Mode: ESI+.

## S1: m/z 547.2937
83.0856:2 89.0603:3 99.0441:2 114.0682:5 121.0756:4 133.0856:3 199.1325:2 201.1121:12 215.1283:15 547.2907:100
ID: By mass alone: 121.0756 C7H9N2+, 89.0603 C4H9O2+, 83.0856 C6H11+. Commonly read as 89.0603 (polyethylene glycol unit), though other structures fit. RT = 13.0 min

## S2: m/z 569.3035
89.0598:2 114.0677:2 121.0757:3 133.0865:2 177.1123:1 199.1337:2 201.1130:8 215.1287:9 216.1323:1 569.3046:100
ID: By mass alone: 133.0865 C6H13O3+, 121.0757 C7H9N2+, 89.0598 C4H9O2+. Commonly read as 133.0865 (polyethylene glycol unit), 89.0598 (polyethylene glycol unit), though other structures fit. RT = 13.0 min

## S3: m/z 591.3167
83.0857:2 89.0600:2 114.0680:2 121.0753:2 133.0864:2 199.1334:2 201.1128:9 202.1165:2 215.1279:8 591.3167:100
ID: By mass alone: 133.0864 C6H13O3+, 121.0753 C7H9N2+, 83.0857 C6H11+. Commonly read as 133.0864 (polyethylene glycol unit), though other structures fit. RT = 13.1 min

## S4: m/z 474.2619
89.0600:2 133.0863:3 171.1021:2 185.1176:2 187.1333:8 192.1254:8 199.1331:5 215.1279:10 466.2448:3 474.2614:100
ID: By mass alone: 171.1021 C9H15O3+, 133.0863 C6H13O3+, 89.0600 C4H9O2+. Commonly read as 133.0863 (polyethylene glycol unit), 89.0600 (polyethylene glycol unit), though other structures fit. RT = 13.1 min

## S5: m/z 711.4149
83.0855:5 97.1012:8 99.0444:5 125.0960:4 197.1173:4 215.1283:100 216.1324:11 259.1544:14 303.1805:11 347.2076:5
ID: By mass alone: 99.0444 C5H7O2+, 97.1012 C7H13+, 83.0855 C6H11+. RT = 13.1 min

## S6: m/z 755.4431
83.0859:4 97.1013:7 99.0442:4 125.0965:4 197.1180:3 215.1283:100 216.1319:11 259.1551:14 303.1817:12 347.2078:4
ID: By mass alone: 97.1013 C7H13+. Candidate ion formulas, none certain: C36H67O16+ (93% of fragment height). The first would be C36H66O16 as [M+H]+. RT = 13.1 min

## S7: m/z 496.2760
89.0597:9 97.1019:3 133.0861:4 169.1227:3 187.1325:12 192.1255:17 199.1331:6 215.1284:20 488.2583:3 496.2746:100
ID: By mass alone: 97.1019 C7H13+, 89.0597 C4H9O2+. Commonly read as 89.0597 (polyethylene glycol unit), though other structures fit. RT = 13.1 min

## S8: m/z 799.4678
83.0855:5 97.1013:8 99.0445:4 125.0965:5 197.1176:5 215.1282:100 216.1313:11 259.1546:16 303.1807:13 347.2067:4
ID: By mass alone: 125.0965 C8H13O+, 97.1013 C7H13+, 83.0855 C6H11+. RT = 13.2 min

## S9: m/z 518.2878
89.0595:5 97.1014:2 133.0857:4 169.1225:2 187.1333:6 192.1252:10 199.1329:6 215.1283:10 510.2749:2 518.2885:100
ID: By mass alone: 97.1014 C7H13+, 89.0595 C4H9O2+. Commonly read as 89.0595 (polyethylene glycol unit), though other structures fit. RT = 13.2 min

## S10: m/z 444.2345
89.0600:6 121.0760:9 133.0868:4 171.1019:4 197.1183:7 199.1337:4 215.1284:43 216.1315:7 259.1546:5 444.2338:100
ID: By mass alone: 133.0868 C6H13O3+, 121.0760 C7H9N2+, 89.0600 C4H9O2+. Candidate ion formulas, none certain: C20H34N3O8+ (87% of fragment height). RT = 13.2 min

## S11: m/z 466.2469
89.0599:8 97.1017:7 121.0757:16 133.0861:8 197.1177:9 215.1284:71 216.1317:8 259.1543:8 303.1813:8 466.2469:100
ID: By mass alone: 121.0757 C7H9N2+, 97.1017 C7H13+, 89.0599 C4H9O2+. RT = 13.3 min

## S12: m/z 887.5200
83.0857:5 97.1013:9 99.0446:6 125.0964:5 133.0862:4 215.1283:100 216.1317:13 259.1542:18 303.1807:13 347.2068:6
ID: By mass alone: 99.0446 C5H7O2+, 97.1013 C7H13+, 83.0857 C6H11+. RT = 13.3 min

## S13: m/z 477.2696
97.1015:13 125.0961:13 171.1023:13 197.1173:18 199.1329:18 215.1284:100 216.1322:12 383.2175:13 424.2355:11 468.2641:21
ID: Ion formula probably C23H41O10+. Estimated probability 0.56. RT = 13.3 min.
Ranked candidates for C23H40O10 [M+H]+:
CC1OC(OC2CCCCC2OCCCCCCCCC(C(=O)O)C(=O)O)C(O)C(O)C1O: 0.16
not listed: 0.84

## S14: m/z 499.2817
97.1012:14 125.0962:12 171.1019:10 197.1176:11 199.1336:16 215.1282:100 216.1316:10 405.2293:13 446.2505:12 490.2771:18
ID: By mass alone: 97.1012 C7H13+. Candidate ion formulas, none certain: C28H39N2O6+ (76% of fragment height). RT = 13.3 min

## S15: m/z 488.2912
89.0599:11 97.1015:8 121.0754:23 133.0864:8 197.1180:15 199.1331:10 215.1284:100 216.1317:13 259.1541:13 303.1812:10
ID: By mass alone: 121.0754 C7H9N2+, 97.1015 C7H13+, 89.0599 C4H9O2+. RT = 13.3 min

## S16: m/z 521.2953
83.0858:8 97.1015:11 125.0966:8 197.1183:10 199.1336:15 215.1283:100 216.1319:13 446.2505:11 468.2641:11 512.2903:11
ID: By mass alone: 125.0966 C8H13O+, 97.1015 C7H13+, 83.0858 C6H11+. RT = 13.3 min

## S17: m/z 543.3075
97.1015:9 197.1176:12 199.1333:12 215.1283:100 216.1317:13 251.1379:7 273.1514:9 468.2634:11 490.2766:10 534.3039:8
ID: By mass alone: 97.1015 C7H13+. RT = 13.4 min

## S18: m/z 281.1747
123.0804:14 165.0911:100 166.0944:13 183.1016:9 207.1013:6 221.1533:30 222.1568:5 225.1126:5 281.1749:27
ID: Mass differences fit C2H4O2 to 221.1533. Likely formula C16H24O4 ([M+H]+, ion C16H25O4+). Estimated probability 0.73. RT = 13.4 min

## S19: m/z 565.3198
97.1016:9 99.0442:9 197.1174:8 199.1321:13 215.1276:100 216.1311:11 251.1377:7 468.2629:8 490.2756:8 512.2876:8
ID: By mass alone: 97.1016 C7H13+. RT = 13.4 min

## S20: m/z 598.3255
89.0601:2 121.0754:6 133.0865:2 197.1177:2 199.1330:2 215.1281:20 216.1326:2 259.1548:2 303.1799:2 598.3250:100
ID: By mass alone: 133.0865 C6H13O3+, 121.0754 C7H9N2+, 89.0601 C4H9O2+. RT = 13.4 min

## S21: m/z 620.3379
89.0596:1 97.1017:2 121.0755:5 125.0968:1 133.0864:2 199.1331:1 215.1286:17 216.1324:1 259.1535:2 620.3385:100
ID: By mass alone: 133.0864 C6H13O3+, 121.0755 C7H9N2+, 97.1017 C7H13+. RT = 13.5 min

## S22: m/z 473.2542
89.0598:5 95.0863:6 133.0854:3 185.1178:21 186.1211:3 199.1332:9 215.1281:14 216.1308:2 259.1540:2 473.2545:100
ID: By mass alone: 95.0863 C7H11+, 89.0598 C4H9O2+. Commonly read as 89.0598 (polyethylene glycol unit), though other structures fit. RT = 13.5 min

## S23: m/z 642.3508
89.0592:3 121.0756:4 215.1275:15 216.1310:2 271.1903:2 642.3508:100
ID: By mass alone: 121.0756 C7H9N2+, 89.0592 C4H9O2+. Commonly read as 89.0592 (polyethylene glycol unit), though other structures fit. RT = 13.5 min

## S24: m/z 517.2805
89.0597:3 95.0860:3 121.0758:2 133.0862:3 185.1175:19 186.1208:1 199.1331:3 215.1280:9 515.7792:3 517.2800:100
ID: By mass alone: 121.0758 C7H9N2+, 95.0860 C7H11+, 89.0597 C4H9O2+. Commonly read as 89.0597 (polyethylene glycol unit), though other structures fit. RT = 13.5 min

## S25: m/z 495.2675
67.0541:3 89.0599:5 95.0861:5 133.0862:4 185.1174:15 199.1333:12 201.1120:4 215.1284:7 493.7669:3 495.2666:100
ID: By mass alone: 133.0862 C6H13O3+, 95.0861 C7H11+, 89.0599 C4H9O2+. Commonly read as 133.0862 (polyethylene glycol unit), 89.0599 (polyethylene glycol unit), though other structures fit. RT = 13.5 min

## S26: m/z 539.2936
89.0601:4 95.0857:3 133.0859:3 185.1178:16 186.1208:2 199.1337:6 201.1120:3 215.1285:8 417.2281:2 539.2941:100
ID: By mass alone: 95.0857 C7H11+, 89.0601 C4H9O2+. Commonly read as 89.0601 (polyethylene glycol unit), though other structures fit. RT = 13.6 min

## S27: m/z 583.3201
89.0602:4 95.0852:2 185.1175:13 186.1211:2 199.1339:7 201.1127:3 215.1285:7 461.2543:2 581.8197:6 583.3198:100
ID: By mass alone: 95.0852 C7H11+, 89.0602 C4H9O2+. Commonly read as 89.0602 (polyethylene glycol unit), though other structures fit. RT = 13.6 min

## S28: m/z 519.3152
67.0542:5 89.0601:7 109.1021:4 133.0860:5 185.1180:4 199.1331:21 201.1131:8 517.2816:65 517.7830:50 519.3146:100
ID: By mass alone: 109.1021 C8H13+, 89.0601 C4H9O2+, 67.0542 C5H7+. RT = 13.6 min

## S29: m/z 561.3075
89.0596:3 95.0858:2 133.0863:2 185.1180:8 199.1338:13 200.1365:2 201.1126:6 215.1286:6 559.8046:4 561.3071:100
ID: By mass alone: 133.0863 C6H13O3+, 95.0858 C7H11+, 89.0596 C4H9O2+. Commonly read as 89.0596 (polyethylene glycol unit), though other structures fit. Candidate ion formulas, none certain: C31H45O9+ (77% of fragment height). RT = 13.6 min

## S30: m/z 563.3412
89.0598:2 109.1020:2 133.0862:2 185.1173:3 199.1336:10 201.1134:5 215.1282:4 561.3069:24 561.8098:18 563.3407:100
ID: By mass alone: 133.0862 C6H13O3+, 109.1020 C8H13+, 89.0598 C4H9O2+. RT = 13.7 min

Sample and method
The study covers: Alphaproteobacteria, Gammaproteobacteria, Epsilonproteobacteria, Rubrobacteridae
Acquired on: maXis
Sample metadata: material: bacterial cells; extract: acetone extract of biomass; method: C18 reversed phase, positive ESI, maXis QToF
Dataset: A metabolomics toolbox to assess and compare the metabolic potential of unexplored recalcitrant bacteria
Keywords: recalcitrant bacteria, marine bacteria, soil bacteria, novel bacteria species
